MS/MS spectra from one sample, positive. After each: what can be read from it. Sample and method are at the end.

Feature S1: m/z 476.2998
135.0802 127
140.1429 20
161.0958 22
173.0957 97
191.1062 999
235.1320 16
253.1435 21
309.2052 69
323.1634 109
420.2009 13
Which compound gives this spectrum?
By mass alone: 135.0802 C9H11O+. Observed at 12.0 min.

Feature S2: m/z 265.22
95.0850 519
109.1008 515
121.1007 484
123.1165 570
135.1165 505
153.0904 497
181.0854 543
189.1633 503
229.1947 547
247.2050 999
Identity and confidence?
No annotation. Observed at 12.1 min.

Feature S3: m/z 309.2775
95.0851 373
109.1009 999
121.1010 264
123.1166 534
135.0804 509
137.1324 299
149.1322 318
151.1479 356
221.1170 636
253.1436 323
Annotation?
By mass alone: 151.1479 C11H19+, 149.1322 C11H17+, 137.1324 C10H17+, 123.1166 C9H15+, 121.1010 C9H13+, 109.1009 C8H13+, 95.0851 C7H11+. Observed at 12.6 min.

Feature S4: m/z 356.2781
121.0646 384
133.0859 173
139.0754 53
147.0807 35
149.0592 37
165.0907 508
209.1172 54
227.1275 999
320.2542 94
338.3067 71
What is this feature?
By mass alone: 139.0754 C8H11O2+, 133.0859 C6H13O3+, 121.0646 C8H9O+. Observed at 12.7 min.

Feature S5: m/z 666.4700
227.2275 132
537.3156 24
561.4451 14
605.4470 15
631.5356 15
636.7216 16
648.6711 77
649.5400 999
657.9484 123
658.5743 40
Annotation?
Best ion formula, uncertain: C34H66NO11+. What was isolated is the M+2 isotope of that ion. Observed at 13.2 min.

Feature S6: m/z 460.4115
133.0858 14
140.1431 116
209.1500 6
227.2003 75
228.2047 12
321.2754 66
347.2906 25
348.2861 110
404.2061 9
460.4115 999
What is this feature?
By mass alone: 140.1431 C9H18N+, 133.0858 C6H13O3+. Observed at 13.3 min.

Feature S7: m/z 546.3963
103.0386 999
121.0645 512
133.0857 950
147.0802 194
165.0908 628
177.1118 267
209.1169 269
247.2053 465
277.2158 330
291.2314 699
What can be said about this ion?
By mass alone: 133.0857 C6H13O3+, 121.0645 C8H9O+, 103.0386 C4H7O3+. Observed at 13.5 min.

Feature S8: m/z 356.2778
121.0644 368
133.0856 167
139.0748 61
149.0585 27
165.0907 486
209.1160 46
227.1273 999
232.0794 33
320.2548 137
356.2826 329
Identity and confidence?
By mass alone: 133.0856 C6H13O3+, 121.0644 C8H9O+. Observed at 13.7 min.

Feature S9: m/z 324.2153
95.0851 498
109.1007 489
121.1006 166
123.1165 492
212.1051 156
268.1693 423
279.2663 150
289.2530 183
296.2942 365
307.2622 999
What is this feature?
By mass alone: 123.1165 C9H15+, 121.1006 C9H13+, 109.1007 C8H13+, 95.0851 C7H11+. Observed at 13.8 min.

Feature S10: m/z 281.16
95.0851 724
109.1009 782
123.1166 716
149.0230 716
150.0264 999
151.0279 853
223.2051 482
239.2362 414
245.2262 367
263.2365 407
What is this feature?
Unknown. Observed at 13.9 min.

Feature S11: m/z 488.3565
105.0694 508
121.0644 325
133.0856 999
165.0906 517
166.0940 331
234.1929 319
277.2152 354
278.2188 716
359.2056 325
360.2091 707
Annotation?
By mass alone: 133.0856 C6H13O3+, 121.0644 C8H9O+, 105.0694 C8H9+. Observed at 13.9 min.

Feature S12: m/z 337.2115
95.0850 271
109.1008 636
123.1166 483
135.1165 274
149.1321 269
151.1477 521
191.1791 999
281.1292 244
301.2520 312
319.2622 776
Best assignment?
By mass alone: 151.1477 C11H19+, 149.1321 C11H17+, 135.1165 C10H15+, 123.1166 C9H15+, 109.1008 C8H13+, 95.0850 C7H11+. Observed at 13.9 min.

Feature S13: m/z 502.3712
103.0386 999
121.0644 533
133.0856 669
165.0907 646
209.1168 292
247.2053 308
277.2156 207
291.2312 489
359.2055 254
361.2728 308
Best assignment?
By mass alone: 133.0856 C6H13O3+, 121.0644 C8H9O+, 103.0386 C4H7O3+. Observed at 14.0 min.

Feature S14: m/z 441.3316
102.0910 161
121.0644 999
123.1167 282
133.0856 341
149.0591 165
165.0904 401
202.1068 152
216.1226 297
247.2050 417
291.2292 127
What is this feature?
By mass alone: 133.0856 C6H13O3+, 123.1167 C9H15+, 121.0644 C8H9O+, 102.0910 C5H12NO+. Observed at 14.6 min.

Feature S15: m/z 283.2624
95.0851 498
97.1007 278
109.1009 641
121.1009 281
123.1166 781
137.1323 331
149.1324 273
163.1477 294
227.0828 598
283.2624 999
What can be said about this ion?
By mass alone: 137.1323 C10H17+, 123.1166 C9H15+, 109.1009 C8H13+, 97.1007 C7H13+, 95.0851 C7H11+. Observed at 14.8 min.

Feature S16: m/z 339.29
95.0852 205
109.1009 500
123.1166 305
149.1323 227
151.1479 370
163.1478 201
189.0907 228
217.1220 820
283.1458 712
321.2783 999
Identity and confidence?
By mass alone: 163.1478 C12H19+, 151.1479 C11H19+, 149.1323 C11H17+, 123.1166 C9H15+, 109.1009 C8H13+, 95.0852 C7H11+. Observed at 14.9 min.

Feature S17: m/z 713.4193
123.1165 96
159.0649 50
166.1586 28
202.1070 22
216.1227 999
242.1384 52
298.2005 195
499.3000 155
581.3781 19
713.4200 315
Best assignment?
By mass alone: 123.1165 C9H15+. Observed at 15.0 min.

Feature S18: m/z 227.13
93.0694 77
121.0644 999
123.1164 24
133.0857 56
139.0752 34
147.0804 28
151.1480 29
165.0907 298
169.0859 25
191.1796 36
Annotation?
By mass alone: 93.0694 C7H9+. Observed at 15.0 min.

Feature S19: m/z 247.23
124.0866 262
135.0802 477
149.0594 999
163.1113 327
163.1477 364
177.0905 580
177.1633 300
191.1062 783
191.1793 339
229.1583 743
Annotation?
Unassigned. Observed at 15.2 min.

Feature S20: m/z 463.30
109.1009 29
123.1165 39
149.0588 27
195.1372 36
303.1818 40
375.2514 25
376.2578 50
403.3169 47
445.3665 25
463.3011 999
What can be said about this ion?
By mass alone: 123.1165 C9H15+, 109.1009 C8H13+. Observed at 15.5 min.

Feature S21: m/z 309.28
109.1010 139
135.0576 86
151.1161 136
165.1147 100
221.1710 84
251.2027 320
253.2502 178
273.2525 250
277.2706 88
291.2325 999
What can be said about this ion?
By mass alone: 109.1010 C8H13+. Observed at 15.5 min.

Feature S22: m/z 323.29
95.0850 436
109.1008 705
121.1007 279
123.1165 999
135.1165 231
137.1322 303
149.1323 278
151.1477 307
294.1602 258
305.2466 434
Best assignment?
By mass alone: 123.1165 C9H15+, 121.1007 C9H13+, 109.1008 C8H13+, 95.0850 C7H11+. Observed at 15.5 min.

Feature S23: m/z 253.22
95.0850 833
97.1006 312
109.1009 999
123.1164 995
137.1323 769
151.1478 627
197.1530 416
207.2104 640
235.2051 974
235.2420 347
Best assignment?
No annotation. Observed at 15.7 min.

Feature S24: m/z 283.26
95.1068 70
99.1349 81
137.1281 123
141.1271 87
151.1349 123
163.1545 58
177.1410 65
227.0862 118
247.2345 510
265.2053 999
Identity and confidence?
No annotation. Observed at 15.8 min.

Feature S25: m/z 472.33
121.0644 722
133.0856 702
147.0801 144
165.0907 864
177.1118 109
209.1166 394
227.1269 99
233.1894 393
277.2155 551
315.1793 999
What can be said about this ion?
By mass alone: 133.0856 C6H13O3+, 121.0644 C8H9O+. Observed at 15.8 min.

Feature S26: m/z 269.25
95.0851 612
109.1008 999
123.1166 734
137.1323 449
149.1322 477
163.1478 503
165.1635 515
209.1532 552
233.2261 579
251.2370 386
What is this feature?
Unassigned. Observed at 15.8 min.

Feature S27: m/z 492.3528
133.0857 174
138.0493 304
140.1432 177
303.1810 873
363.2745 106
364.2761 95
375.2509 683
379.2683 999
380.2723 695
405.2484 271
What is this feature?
By mass alone: 140.1432 C9H18N+, 133.0857 C6H13O3+. Observed at 15.9 min.

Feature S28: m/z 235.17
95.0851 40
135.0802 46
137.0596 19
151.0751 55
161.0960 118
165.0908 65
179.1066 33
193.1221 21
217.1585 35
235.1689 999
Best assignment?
By mass alone: 135.0802 C9H11O+, 95.0851 C7H11+. Observed at 16.0 min.

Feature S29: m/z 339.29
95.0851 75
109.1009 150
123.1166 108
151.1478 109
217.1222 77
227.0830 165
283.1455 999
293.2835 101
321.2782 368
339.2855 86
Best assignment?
By mass alone: 151.1478 C11H19+, 123.1166 C9H15+, 109.1009 C8H13+, 95.0851 C7H11+. Observed at 16.1 min.

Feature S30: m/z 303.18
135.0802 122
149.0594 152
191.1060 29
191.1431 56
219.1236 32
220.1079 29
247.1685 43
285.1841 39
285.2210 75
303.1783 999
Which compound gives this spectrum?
Unknown. Observed at 16.1 min.

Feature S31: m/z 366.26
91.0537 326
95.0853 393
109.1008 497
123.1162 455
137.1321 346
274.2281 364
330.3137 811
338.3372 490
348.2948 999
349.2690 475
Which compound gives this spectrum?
By mass alone: 137.1321 C10H17+, 123.1162 C9H15+, 109.1008 C8H13+, 95.0853 C7H11+, 91.0537 C7H7+. Observed at 16.4 min.

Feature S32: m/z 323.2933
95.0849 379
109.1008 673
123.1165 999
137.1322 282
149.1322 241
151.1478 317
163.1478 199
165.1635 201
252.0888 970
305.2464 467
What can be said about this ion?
By mass alone: 165.1635 C12H21+, 163.1478 C12H19+, 151.1478 C11H19+, 149.1322 C11H17+, 137.1322 C10H17+, 123.1165 C9H15+, 109.1008 C8H13+, 95.0849 C7H11+. Observed at 16.5 min.

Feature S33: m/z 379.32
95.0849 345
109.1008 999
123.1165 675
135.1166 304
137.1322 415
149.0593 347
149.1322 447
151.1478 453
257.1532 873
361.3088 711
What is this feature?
By mass alone: 151.1478 C11H19+, 149.1322 C11H17+, 137.1322 C10H17+, 135.1166 C10H15+, 123.1165 C9H15+, 109.1008 C8H13+, 95.0849 C7H11+. Observed at 16.6 min.

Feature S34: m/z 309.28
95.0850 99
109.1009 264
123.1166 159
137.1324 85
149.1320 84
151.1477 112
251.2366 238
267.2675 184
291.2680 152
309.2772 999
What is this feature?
By mass alone: 151.1477 C11H19+, 149.1320 C11H17+, 137.1324 C10H17+, 123.1166 C9H15+, 109.1009 C8H13+, 95.0850 C7H11+. Observed at 16.6 min.

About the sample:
Sample origin: Homo sapiens
Acquired on: LTQ Orbitrap Velos
Material: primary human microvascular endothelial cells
Time: 36 h
Extract: MPLEx chloroform phase (lipids)
Method: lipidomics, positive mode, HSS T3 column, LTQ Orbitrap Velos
Treatment: icMERS-CoV infection
Study: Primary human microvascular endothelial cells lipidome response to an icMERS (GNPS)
